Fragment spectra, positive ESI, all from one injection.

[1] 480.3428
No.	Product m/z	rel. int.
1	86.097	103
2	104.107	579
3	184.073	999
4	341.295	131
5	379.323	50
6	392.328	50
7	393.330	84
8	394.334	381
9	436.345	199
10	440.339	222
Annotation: Small ions: 104.107 C5H14NO+, 86.097 C5H12N+. Possible markers: 104.107 (choline). No confident formula. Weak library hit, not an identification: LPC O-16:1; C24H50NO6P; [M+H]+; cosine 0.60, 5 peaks. Observed at 15.7 min.

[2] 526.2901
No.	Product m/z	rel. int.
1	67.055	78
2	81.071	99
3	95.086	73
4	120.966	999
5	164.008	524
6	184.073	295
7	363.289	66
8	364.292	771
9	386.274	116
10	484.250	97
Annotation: Ion formula C25H46NNaO7P+; adduct and structure open. Observed at 16.1 min.

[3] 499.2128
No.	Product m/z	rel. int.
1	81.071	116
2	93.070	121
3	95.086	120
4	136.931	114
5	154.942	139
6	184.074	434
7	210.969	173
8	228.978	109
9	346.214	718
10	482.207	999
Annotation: Small ions: 95.086 C7H11+, 93.070 C7H9+, 81.071 C6H9+. No confident formula. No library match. Observed at 16.1 min.

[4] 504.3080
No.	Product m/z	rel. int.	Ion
1	67.055	350	C5H7+
2	69.071	341	C5H9+
3	81.070	529	C6H9+
4	83.086	305	C6H11+
5	95.086	568	C7H11+
6	109.101	324	C8H13+
7	121.101	198	C9H13+
8	184.074	356	C5H15NO4P+
9	365.268	999
10	365.305	867	C23H41O3+
Annotation: Best ion formula, uncertain: C25H47NO7P+. Likely class: Glycerophospholipids. This ion alone may not settle the call. (p = 0.74). Observed at 16.3 min.

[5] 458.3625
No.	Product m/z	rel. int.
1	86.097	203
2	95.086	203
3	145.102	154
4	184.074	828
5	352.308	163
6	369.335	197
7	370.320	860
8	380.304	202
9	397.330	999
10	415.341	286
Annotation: Small ions: 145.102 C11H13+, 95.086 C7H11+, 86.097 C5H12N+. No confident formula. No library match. Observed at 16.7 min.

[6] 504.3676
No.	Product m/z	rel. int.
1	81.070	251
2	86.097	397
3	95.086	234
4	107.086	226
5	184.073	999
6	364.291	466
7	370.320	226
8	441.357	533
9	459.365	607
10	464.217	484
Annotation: Small ions: 107.086 C8H11+, 95.086 C7H11+, 86.097 C5H12N+, 81.070 C6H9+. No confident formula. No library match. Observed at 16.7 min.

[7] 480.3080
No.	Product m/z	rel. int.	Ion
1	71.050	214	C4H7O+
2	95.086	118	C7H11+
3	98.984	148	H4O4P+
4	104.107	118	C5H14NO+
5	155.010	999	C3H8O5P+
6	184.073	156	C5H15NO4P+
7	267.268	131
8	310.310	346
9	421.271	329
10	422.302	219
Annotation: Probably LPE 18:1, C23H46NO7P, as [M+H]+. (p = 0.77). Observed at 17.0 min.

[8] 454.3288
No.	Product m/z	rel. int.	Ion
1	57.034	144	C3H5O+
2	57.071	203	C4H9+
3	62.061	999	C2H8NO+
4	71.086	315	C5H11+
5	75.045	680	C3H7O2+
6	76.048	104
7	85.102	126	C6H13+
8	98.985	303	H4O4P+
9	142.027	101	C2H9NO4P+
10	184.073	258	C5H15NO4P+
Annotation: A weak lead: LPE O-17:0, C22H48NO6P, [M+H]+. (p = 0.60). Observed at 17.6 min.

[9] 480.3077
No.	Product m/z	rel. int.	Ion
1	57.071	243	C4H9+
2	71.086	223	C5H11+
3	81.071	87	C6H9+
4	83.086	79	C6H11+
5	85.102	140	C6H13+
6	95.086	137	C7H11+
7	97.102	91	C7H13+
8	109.101	93	C8H13+
9	285.279	75	C18H37O2+
10	341.305	999	C21H41O3+
Annotation: Best ion formula, uncertain: C23H47NO7P+. Likely class: Glycerophospholipids. (p = 0.85). Observed at 17.7 min.

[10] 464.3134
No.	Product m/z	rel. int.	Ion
1	57.071	162	C4H9+
2	71.086	94	C5H11+
3	83.086	98	C6H11+
4	95.086	165	C7H11+
5	97.102	97	C7H13+
6	98.985	80	H4O4P+
7	109.102	97	C8H13+
8	155.010	999	C3H8O5P+
9	184.073	111	C5H15NO4P+
10	310.310	397
Annotation: A weak lead: LPE 18:0, C23H48NO7P, [M+H-H2O]+. (p = 0.66). Observed at 18.0 min.

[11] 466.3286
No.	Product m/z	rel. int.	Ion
1	57.071	245	C4H9+
2	62.061	900	C2H8NO+
3	71.086	213	C5H11+
4	75.045	458	C3H7O2+
5	98.985	233	H4O4P+
6	294.315	185
7	296.322	350
8	311.294	425	C20H39O2+
9	328.322	165	C20H42NO2+
10	368.352	999	C23H46NO2+ (loss of H3PO4)
Annotation: Best ion formula, uncertain: C23H49NO6P+. (p = 0.62). Observed at 18.6 min.

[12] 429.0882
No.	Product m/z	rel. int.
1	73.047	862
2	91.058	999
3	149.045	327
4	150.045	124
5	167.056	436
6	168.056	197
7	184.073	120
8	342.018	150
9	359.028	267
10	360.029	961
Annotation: Small ions: 168.056 C10H6N3+, 149.045 C5H9O5+. No confident formula. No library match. Observed at 18.8 min.

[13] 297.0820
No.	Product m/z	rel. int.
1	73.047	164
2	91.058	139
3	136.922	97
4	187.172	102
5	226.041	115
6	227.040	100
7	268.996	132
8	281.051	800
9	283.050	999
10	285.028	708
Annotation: Likely iron adduct ion: FeC10H25O4S+. (p = 0.84). Observed at 18.8 min.

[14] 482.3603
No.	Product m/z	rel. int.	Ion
1	57.034	189	C3H5O+
2	57.071	316	C4H9+
3	62.061	999	C2H8NO+
4	71.086	377	C5H11+
5	75.045	737	C3H7O2+
6	85.029	265	C4H5O2+
7	85.102	281	C6H13+
8	98.984	342	H4O4P+
9	155.011	155	C3H8O5P+
10	184.074	261	C5H15NO4P+
Annotation: Probably LPE O-19:0, C24H52NO6P, as [M+H]+. (p = 0.74). Observed at 19.3 min.

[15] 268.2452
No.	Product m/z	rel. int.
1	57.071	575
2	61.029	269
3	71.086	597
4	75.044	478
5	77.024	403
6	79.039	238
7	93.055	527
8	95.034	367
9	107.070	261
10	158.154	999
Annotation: Small ions: 61.029 C2H5O2+, 57.071 C4H9+. No confident formula. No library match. Observed at 19.4 min.

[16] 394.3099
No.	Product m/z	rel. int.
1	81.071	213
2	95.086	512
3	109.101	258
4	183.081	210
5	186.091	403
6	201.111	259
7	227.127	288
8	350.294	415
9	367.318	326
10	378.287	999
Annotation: Small ions: 109.101 C8H13+, 95.086 C7H11+, 81.071 C6H9+. No confident formula. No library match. Observed at 21.2 min.

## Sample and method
Organism: Caenorhabditis elegans
Acquired on: Q Exactive HF
Study design: Comparative metabolomics of C. elegans mutants lacking lysosome-related organelles (glo-1) or carboxylesterases (cest genes) against wild type, to find which modular ascarosides and glucosides depend on them. Worm body (endo) and spent medium (exo) extracts were analysed.
Sample metadata: method: MS2 acquisition: inc2; material: worm body (endo-metabolome); genotype: wild type (N2)
Project: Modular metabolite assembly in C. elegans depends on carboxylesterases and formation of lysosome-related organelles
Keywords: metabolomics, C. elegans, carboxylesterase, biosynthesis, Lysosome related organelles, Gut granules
